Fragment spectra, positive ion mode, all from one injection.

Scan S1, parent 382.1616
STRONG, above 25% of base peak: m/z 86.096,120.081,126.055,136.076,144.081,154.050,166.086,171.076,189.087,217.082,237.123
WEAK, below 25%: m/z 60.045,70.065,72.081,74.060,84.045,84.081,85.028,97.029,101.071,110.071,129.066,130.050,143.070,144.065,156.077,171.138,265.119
[M+H]+ of C17H23N3O7; a weak lead is Asp-Thr-Phe, CC(O)C(NC(=O)C(N)CC(=O)O)C(=O)NC(Cc1ccccc1)C(=O)O or something close to it. Confidence 0.52. RT 93 s.
Peaks: 60.045 C2H6NO+ | 70.065 C4H8N+ | 72.081 C4H10N+ | 74.060 C3H8NO+ | 84.045 C4H6NO+ | 84.081 C5H10N+ | 85.028 C4H5O2+ | 86.096 C5H12N+ | 97.029 C5H5O2+ | 101.071 C4H9N2O+ | 110.071 C5H8N3+ | 120.081 C8H10N+ | 126.055 C6H8NO2+ | 129.066 C5H9N2O2+ | 130.050 C5H8NO3+ | 136.076 C8H10NO+ | 143.070 C7H11O3+ | 144.065 C6H10NO3+ | 144.081 C10H10N+ | 154.050 C7H8NO3+ | 156.077 C6H10N3O2+ | 166.086 C9H12NO2+ | 171.076 C7H11N2O3+ | 171.138 C10H19O2+ | 189.087 C7H13N2O4+ | 217.082 C8H13N2O5+ | 237.123 C12H17N2O3+ | 265.119 C13H17N2O4+
Structure candidates for C17H23N3O7 [M+H]+, most likely first: Thr-Asp-Phe, CC(O)C(N)C(=O)NC(CC(=O)O)C(=O)NC(Cc1ccccc1)C(=O)O (0.11) | Asp-Thr-Phe, CC(O)C(NC(=O)C(N)CC(=O)O)C(=O)NC(Cc1ccccc1)C(=O)O (0.07) | Glu-Ser-Phe, NC(CCC(=O)O)C(=O)NC(CO)C(=O)NC(Cc1ccccc1)C(=O)O (0.03) | not listed (0.79)

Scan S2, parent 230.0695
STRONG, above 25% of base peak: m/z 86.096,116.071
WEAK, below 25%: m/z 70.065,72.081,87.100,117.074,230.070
Low-mass fragments fit 116.071 C5H10NO2+, 86.096 C5H12N+, 72.081 C4H10N+, 70.065 C4H8N+. Candidate ion formulas, none certain: C6H16NO6S+ (score 0.48, explains 81%). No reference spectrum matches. RT 67 s.

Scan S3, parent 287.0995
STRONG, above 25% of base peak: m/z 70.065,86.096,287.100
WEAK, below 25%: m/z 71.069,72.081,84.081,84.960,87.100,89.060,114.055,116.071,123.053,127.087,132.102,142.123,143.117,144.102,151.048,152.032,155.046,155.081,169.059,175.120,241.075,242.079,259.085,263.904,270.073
[M+Na]+ of C13H16N2O4, probably Phenylacetylglutamine, NC(=O)CCC(NC(=O)Cc1ccccc1)C(=O)O. A better scan would help confirm this. Confidence 0.71. RT 73 s.
Peaks: 70.065 C4H8N+ | 72.081 C4H10N+ | 84.081 C5H10N+ | 86.096 C5H12N+ | 89.060 C4H9O2+ | 114.055 C5H8NO2+ | 116.071 C5H10NO2+ | 123.053 C4H8N2NaO+ | 127.087 C6H11N2O+ | 144.102 C7H14NO2+ | 151.048 C5H8N2NaO2+ | 152.032 C5H7NNaO3+ | 155.046 C6H7N2O3+ | 155.081 C7H11N2O2+ | 169.059 C5H10N2NaO3+ | 242.079 C12H13NNaO3+ loss of CH3NO | 270.073 C13H13NNaO4+ loss of NH3 | 287.100 precursor
Structure candidates for C13H16N2O4 [M+Na]+, most likely first: Phenylacetylglutamine, NC(=O)CCC(NC(=O)Cc1ccccc1)C(=O)O (0.71) | not listed (0.29)

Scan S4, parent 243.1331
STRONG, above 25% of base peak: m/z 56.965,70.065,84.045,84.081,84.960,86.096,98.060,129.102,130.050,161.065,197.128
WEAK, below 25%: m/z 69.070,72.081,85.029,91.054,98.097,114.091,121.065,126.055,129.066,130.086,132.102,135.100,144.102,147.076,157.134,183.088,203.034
Ion formula probably C11H19N2O4+. A better scan would help confirm this. Confidence 0.66. RT 74 s.
Peaks: 69.070 C5H9+ | 70.065 C4H8N+ | 72.081 C4H10N+ | 84.045 C4H6NO+ | 84.081 C5H10N+ | 85.029 C4H5O2+ | 86.096 C5H12N+ | 91.054 C7H7+ | 98.060 C5H8NO+ | 98.097 C6H12N+ | 114.091 C6H12NO+ | 121.065 C8H9O+ | 126.055 C6H8NO2+ | 129.066 C5H9N2O2+ | 129.102 C6H13N2O+ | 130.050 C5H8NO3+ | 130.086 C6H12NO2+ | 132.102 C6H14NO2+ | 144.102 C7H14NO2+ loss of C4H5NO2 | 147.076 C5H11N2O3+ loss of C6H8O | 157.134 C8H17N2O+ loss of C3H2O3 | 183.088 C9H13NO3+• | 197.128 C10H17N2O2+ loss of CH2O2
Structure candidates for C11H18N2O4 [M+H]+, most likely first: 3-(5-butan-2-yl-3,6-dioxopiperazin-2-yl)propanoic acid, CCC(C)C1NC(=O)C(CCC(=O)O)NC1=O (0.05) | PyroglutamylIsoleucine, CCC(C)C(NC(=O)C1CCC(=O)N1)C(=O)O (0.04) | Pyroglutamylleucine, CC(C)CC(NC(=O)C1CCC(=O)N1)C(=O)O (0.03) | not listed (0.88)

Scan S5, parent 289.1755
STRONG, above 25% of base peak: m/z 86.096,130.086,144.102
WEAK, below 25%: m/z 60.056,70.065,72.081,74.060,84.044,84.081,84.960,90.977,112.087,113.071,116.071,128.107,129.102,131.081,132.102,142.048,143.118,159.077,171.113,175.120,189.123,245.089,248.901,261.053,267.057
Likely formula C13H24N2O5 ([M+H]+, ion C13H25N2O5+). Confidence 0.72. RT 68 s.
Peaks: 70.065 C4H8N+ | 72.081 C4H10N+ | 74.060 C3H8NO+ | 84.081 C5H10N+ | 86.096 C5H12N+ | 116.071 C5H10NO2+ | 129.102 C6H13N2O+ | 130.086 C6H12NO2+ | 131.081 C5H11N2O2+ | 132.102 C6H14NO2+ | 143.118 C7H15N2O+ | 144.102 C7H14NO2+ | 159.077 C6H11N2O3+ | 171.113 C8H15N2O2+ | 189.123 C8H17N2O3+

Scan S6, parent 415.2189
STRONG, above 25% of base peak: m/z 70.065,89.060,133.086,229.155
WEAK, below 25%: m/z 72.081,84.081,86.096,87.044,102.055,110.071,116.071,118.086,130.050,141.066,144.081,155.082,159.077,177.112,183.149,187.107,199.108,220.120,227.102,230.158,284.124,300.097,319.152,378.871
Likely formula C18H30N4O7 ([M+H]+, ion C18H31N4O7+). A better scan would help confirm this. Confidence 0.81. RT 93 s.
Peaks: 70.065 C4H8N+ | 72.081 C4H10N+ | 84.081 C5H10N+ | 86.096 C5H12N+ | 87.044 C4H7O2+ | 89.060 C4H9O2+ | 102.055 C4H8NO2+ | 116.071 C5H10NO2+ | 118.086 C5H12NO2+ | 130.050 C5H8NO3+ | 141.066 C6H9N2O2+ | 144.081 C10H10N+ | 159.077 C6H11N2O3+ | 177.112 C8H17O4+ | 183.149 C10H19N2O+ | 187.107 C8H15N2O3+ | 199.108 C9H15N2O3+ | 227.102 C10H15N2O4+ | 229.155 C11H21N2O3+

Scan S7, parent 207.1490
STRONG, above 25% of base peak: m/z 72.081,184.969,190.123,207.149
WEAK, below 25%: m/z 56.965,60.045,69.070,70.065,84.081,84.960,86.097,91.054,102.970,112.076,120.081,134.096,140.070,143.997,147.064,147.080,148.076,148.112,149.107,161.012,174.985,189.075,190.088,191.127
Likely formula C12H18N2O ([M+H]+, ion C12H19N2O+). Confidence 0.95. RT 72 s.
Peaks: 69.070 C5H9+ | 70.065 C4H8N+ | 72.081 C4H10N+ | 84.081 C5H10N+ | 86.097 C5H12N+ | 91.054 C7H7+ | 112.076 C6H10NO+ loss of C6H9N | 120.081 C8H10N+ loss of C4H9NO | 148.112 C10H14N+ loss of C2H5NO | 149.107 C9H13N2+ loss of C3H6O | 190.123 C12H16NO+ loss of NH3 | 207.149 precursor
Structure candidates for C12H18N2O [M+H]+, most likely first: N-(4-aminobutyl)-2-phenylacetamide, NCCCCNC(=O)Cc1ccccc1 (in silico) (0.19) | not listed (0.81)

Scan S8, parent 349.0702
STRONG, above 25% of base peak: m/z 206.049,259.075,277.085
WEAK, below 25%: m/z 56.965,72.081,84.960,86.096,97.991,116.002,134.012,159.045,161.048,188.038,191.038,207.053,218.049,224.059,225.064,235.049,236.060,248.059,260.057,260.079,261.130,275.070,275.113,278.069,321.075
Likely calcium adduct ion: CaC14H17N2O6+. Confidence 0.61. RT 91 s.

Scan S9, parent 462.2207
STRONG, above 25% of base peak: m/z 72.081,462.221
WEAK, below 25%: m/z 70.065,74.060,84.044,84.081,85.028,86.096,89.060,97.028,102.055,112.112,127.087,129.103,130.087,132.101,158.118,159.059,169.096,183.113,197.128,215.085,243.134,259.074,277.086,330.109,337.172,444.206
Low-mass fragments fit 158.118 C8H16NO2+, 130.087 C6H12NO2+, 129.103 C6H13N2O+, 127.087 C6H11N2O+, 112.112 C7H14N+, 102.055 C4H8NO2+, 97.028 C5H5O2+, 89.060 C4H9O2+, 86.096 C5H12N+, 85.028 C4H5O2+, 84.081 C5H10N+, 84.044 C4H6NO+, 74.060 C3H8NO+, 72.081 C4H10N+, 70.065 C4H8N+. Candidate ion formulas, none certain: C19H28N9O5+ (score 0.11, explains 93%). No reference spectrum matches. RT 89 s.

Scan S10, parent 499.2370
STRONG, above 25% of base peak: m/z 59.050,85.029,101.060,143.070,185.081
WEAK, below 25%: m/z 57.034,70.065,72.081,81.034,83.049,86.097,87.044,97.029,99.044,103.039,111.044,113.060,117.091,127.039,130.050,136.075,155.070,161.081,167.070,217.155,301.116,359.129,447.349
Likely formula C21H38O13 ([M+H]+, ion C21H39O13+). Confidence 0.83. RT 76 s.
Peaks: 57.034 C3H5O+ | 59.050 C3H7O+ | 81.034 C5H5O+ | 85.029 C4H5O2+ | 87.044 C4H7O2+ | 97.029 C5H5O2+ | 99.044 C5H7O2+ | 101.060 C5H9O2+ | 111.044 C6H7O2+ | 113.060 C6H9O2+ | 117.091 C6H13O2+ | 127.039 C6H7O3+ | 143.070 C7H11O3+ | 161.081 C7H13O4+ | 167.070 C9H11O3+ | 185.081 C9H13O4+

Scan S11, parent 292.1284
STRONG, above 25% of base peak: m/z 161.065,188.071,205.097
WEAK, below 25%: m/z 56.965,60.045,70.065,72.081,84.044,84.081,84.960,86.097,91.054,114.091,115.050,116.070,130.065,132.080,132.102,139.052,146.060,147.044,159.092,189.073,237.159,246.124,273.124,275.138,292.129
[M+H]+ of C14H17N3O4; a weak lead is NC(CO)C(=O)NC(Cc1c[nH]c2ccccc12)C(=O)O or something close to it. Class: Carboxylic acids and derivatives. Confidence 0.70. RT 79 s.
Peaks: 60.045 C2H6NO+ | 70.065 C4H8N+ | 72.081 C4H10N+ | 84.044 C4H6NO+ | 84.081 C5H10N+ | 86.097 C5H12N+ | 91.054 C7H7+ | 114.091 C6H12NO+ | 115.050 C4H7N2O2+ | 116.070 C5H10NO2+ | 130.065 C9H8N+ | 132.080 C9H10N+ | 132.102 C6H14NO2+ | 146.060 C9H8NO+ | 147.044 C9H7O2+ | 159.092 C10H11N2+ | 188.071 C11H10NO2+ | 205.097 C11H13N2O2+ loss of C3H5NO2 | 246.124 C13H16N3O2+ loss of CH2O2 | 292.129 precursor
Structure candidates for C14H17N3O4 [M+H]+, most likely first: NC(CO)C(=O)NC(Cc1c[nH]c2ccccc12)C(=O)O (0.70) | not listed (0.30)

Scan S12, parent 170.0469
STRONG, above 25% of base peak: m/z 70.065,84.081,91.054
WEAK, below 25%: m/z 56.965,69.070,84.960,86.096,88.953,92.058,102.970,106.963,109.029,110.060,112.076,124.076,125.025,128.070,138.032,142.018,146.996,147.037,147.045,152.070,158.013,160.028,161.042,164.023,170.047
Low-mass fragments fit 91.054 C7H7+. No formula scored well. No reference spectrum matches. RT 75 s.

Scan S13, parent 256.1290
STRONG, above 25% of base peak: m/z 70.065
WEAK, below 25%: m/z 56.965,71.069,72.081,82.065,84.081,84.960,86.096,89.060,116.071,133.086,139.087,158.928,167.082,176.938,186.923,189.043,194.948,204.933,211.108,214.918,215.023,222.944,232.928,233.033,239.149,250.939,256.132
Ion formula probably C14H19NNaO2+. This ion alone may not settle the call. RT 77 s.

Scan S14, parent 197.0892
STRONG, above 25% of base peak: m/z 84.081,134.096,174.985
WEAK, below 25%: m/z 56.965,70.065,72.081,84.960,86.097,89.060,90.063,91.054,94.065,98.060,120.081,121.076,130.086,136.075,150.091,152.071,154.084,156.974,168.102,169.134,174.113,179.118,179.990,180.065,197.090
Ion formula C7H14N2NaO3+; adduct and structure open. This ion alone may not settle the call. Some main peaks are unassigned, so the spectrum may be mixed. RT 81 s.

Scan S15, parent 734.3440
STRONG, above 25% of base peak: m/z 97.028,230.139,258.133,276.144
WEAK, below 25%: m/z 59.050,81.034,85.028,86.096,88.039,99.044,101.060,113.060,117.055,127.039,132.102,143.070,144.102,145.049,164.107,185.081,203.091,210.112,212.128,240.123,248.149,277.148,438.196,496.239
Ion formula probably C30H56NO19+. Confidence 0.70. RT 69 s.
Peaks: 85.028 C4H5O2+ | 86.096 C5H12N+ | 88.039 C3H6NO2+ | 97.028 C5H5O2+ | 127.039 C6H7O3+ | 132.102 C6H14NO2+ | 143.070 C7H11O3+ | 144.102 C7H14NO2+ | 210.112 C11H16NO3+ | 212.128 C11H18NO3+ | 230.139 C11H20NO4+ | 240.123 C12H18NO4+ | 248.149 C11H22NO5+ | 258.133 C12H20NO5+ | 276.144 C12H22NO6+

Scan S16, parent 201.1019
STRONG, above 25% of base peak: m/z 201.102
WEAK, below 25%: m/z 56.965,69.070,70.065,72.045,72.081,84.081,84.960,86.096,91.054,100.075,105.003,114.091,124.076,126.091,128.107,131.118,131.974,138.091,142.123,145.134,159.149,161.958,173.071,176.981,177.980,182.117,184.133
Ion formula probably C12H13N2O+. Possibly formed in the source. RT 77 s.

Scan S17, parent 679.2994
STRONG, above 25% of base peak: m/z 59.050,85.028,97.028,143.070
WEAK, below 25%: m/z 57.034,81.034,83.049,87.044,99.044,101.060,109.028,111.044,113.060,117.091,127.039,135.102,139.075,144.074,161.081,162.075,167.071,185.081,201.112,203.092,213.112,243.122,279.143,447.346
Low-mass fragments fit 167.071 C9H11O3+, 143.070 C7H11O3+, 127.039 C6H7O3+, 117.091 C6H13O2+, 113.060 C6H9O2+, 111.044 C6H7O2+, 101.060 C5H9O2+, 99.044 C5H7O2+, 97.028 C5H5O2+, 87.044 C4H7O2+, 85.028 C4H5O2+, 81.034 C5H5O+, 59.050 C3H7O+, 57.034 C3H5O+. Candidate ion formulas, none certain: C27H51O19+ (score 0.33, explains 96%). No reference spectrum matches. RT 73 s.

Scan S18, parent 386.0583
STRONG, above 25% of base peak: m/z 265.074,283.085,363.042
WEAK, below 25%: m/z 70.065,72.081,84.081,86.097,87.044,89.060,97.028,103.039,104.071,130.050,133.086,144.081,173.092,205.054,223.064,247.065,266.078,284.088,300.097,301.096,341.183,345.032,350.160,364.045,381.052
Low-mass fragments fit 173.092 C7H13N2O3+, 103.039 C4H7O3+, 89.060 C4H9O2+, 87.044 C4H7O2+, 86.097 C5H12N+, 84.081 C5H10N+, 72.081 C4H10N+, 70.065 C4H8N+. No formula scored well. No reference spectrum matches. RT 91 s.

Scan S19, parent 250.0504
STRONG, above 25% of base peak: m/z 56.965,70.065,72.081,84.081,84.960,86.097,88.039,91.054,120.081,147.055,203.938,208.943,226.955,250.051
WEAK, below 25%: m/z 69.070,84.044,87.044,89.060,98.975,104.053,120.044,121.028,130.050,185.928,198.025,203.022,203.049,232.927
Likely formula C10H13NO3S ([M+Na]+, ion C10H13NNaO3S+). This ion alone may not settle the call. Confidence 0.75. RT 89 s.
Peaks: 69.070 C5H9+ | 70.065 C4H8N+ | 72.081 C4H10N+ | 84.044 C4H6NO+ | 84.081 C5H10N+ | 87.044 C4H7O2+ | 88.039 C3H6NO2+ | 89.060 C4H9O2+ | 91.054 C7H7+ | 104.053 C4H10NS+ | 120.044 C7H6NO+ | 120.081 C8H10N+ | 121.028 C7H5O2+ | 130.050 C5H8NO3+ | 250.051 precursor

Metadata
Source: Homo sapiens
MS platform: Q Exactive
Study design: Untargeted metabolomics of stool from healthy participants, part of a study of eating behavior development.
Material: stool
Extract: ethanol-water (9:1)
Method: C18 RP-UHPLC, Q Exactive, positive mode
Clinical group: healthy
Data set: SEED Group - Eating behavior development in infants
Keywords: Metabolomics
Repository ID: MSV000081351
